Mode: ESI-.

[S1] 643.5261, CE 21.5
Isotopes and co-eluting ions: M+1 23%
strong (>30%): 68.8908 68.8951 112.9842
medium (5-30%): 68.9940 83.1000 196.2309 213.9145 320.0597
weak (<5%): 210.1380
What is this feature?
Reads as inorganic or metal-containing ion. Estimated probability 0.80. tR 13.4 min.

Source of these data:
Species: Solanum lycopersicum
Acquired on: Thermo Q Exactive Plus Orbitrap
Preparation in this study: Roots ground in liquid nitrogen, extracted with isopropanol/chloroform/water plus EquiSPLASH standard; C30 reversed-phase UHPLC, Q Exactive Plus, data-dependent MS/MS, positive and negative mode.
This injection: strain: Moneymaker; method: C30 reversed phase, negative mode; treatment: hypoxia (48 h waterlogging); extract: isopropanol/chloroform/methanol lipid extraction; material: roots
Study: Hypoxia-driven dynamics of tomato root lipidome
